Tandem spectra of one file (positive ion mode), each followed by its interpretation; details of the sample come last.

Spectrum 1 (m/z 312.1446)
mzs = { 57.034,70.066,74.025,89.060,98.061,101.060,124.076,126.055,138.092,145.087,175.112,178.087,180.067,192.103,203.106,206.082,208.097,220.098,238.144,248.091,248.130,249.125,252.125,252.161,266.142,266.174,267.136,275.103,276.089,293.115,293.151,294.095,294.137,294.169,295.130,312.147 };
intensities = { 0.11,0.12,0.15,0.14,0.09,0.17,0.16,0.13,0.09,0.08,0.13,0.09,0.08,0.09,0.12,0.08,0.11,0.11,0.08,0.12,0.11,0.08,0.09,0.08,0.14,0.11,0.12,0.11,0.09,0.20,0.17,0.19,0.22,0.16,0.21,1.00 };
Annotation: Ion C15H22NO6+, likely [M+H]+ of C15H21NO6; structure open. RT = 186 s.
Possible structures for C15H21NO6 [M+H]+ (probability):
- Domoic acid, CC(=CC=CC(C)C(=O)O)C1CNC(C(=O)O)C1CC(=O)O 0.10
- none of these 0.90
Peak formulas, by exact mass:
- 57.034: C3H5O+
- 70.066: C4H8N+
- 74.025: C2H4NO2+
- 89.060: C4H9O2+
- 98.061: C5H8NO+
- 101.060: C5H9O2+
- 124.076: C7H10NO+
- 126.055: C6H8NO2+
- 138.092: C8H12NO+
- 145.087: C7H13O3+
- 175.112: C12H15O+
- 178.087: C10H12NO2+
- 180.067: C9H10NO3+
- 192.103: C11H14NO2+
- 206.082: C11H12NO3+
- 208.097: C11H14NO3+
- 220.098: C12H14NO3+ (loss of C3H8O3)
- 238.144: C13H20NO3+ (loss of C2H2O3)
- 248.130: C14H18NO3+ (loss of CH2O2 + H2O)
- 252.125: C13H18NO4+ (loss of C2H4O2)
- 312.147: C15H22NO6+ (precursor)

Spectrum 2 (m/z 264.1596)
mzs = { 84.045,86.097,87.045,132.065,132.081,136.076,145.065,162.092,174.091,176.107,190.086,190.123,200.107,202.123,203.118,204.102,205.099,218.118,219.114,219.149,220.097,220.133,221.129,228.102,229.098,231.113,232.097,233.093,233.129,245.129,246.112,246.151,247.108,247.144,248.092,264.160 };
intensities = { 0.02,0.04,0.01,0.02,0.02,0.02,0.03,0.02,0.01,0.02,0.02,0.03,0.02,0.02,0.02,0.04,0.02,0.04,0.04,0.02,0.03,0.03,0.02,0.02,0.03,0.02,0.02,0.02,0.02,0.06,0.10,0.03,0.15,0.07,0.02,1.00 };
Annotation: The ion is C15H22NO3+. A better scan would help confirm this. RT = 186 s

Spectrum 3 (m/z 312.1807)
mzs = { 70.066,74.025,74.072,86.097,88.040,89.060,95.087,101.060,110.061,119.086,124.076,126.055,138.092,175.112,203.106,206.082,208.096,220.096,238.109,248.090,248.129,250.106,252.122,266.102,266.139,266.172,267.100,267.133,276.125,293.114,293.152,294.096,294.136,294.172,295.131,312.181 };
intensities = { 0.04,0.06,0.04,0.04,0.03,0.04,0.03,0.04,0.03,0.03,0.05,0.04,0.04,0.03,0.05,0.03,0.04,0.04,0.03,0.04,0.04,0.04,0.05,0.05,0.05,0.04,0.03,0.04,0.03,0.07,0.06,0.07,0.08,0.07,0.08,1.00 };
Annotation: Ion formula probably C16H26NO5+. This ion alone may not settle the call. RT = 186 s

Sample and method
Listed for the study as a whole: Synechococcus, environmental samples
MS platform: Q Exactive
Method: Neg mode, MS1
Material: marine DOM
Study: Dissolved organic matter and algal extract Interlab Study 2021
